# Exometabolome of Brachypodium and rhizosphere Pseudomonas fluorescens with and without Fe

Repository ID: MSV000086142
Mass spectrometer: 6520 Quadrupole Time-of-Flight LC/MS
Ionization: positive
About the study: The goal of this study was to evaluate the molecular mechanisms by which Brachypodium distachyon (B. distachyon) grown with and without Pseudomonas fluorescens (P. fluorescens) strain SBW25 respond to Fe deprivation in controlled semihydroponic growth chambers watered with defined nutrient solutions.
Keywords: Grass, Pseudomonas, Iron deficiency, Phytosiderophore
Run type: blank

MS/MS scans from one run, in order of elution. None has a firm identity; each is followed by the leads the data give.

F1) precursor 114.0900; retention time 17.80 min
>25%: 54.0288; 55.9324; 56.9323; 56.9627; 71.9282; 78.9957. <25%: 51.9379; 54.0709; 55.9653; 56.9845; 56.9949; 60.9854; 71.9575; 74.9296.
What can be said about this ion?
Tentative composition C6H12NO+. This scan alone may not settle the call. Some main peaks are unassigned, so the spectrum may be mixed.

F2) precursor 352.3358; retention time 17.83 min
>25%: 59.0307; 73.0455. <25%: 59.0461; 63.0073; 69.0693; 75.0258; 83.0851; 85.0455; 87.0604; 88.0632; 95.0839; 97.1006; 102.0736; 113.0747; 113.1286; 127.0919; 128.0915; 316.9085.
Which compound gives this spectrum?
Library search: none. No formula scored well. Small ions: 97.1006 C7H13+, 83.0851 C6H11+, 69.0693 C5H9+.

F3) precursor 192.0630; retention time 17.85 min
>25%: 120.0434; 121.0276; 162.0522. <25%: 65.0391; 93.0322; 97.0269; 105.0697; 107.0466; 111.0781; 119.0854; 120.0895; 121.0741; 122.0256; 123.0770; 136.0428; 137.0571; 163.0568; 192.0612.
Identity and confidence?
Tentative composition C10H10NO3+.
Peak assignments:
121.0276: C7H5O2+ (C3H5NO lost)
120.0434: C7H6NO+ (C3H4O2 lost)
105.0697: C8H9+ (C2HNO3 lost)
97.0269: C5H5O2+ (C5H5NO lost)
93.0322: C6H5O+ (C4H5NO2 lost)
65.0391: C5H5+ (C5H5NO3 lost)

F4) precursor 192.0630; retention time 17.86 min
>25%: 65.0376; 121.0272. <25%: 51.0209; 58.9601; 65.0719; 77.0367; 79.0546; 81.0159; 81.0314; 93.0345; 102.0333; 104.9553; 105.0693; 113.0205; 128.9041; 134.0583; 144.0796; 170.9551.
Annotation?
Tentative composition C10H10NO3+. This scan alone may not settle the call.
Peak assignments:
134.0583: C8H8NO+ (C2H2O2 lost)
121.0272: C7H5O2+ (C3H5NO lost)
105.0693: C8H9+ (C2HNO3 lost)
102.0333: C7H4N+ (C3H6O3 lost)
79.0546: C6H7+ (C4H3NO3 lost)
65.0376: C5H5+ (C5H5NO3 lost)

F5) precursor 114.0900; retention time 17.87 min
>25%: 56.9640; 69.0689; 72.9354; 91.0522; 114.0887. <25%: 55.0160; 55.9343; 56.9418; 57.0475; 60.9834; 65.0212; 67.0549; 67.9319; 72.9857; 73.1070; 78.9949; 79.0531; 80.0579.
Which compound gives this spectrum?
Tentative composition C6H12NO+. This scan alone may not settle the call. Some main peaks are unassigned, so the spectrum may be mixed.

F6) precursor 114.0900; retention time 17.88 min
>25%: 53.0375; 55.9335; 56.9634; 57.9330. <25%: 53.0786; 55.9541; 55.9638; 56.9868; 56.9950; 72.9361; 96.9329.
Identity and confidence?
Likely inorganic or metal-containing ion.

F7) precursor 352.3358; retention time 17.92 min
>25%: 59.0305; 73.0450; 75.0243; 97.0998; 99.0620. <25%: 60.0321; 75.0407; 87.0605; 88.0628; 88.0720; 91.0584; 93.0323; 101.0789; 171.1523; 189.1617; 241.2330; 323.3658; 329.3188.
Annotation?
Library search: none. No formula scored well. Small ions: 97.0998 C7H13+.

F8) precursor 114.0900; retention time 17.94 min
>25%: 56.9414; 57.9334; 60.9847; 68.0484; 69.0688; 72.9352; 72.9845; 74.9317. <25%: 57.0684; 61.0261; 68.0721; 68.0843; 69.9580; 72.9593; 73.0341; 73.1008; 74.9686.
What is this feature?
Likely formula C6H11NO ([M+H]+, ion C6H12NO+). Some main peaks are unassigned, so the spectrum may be mixed.
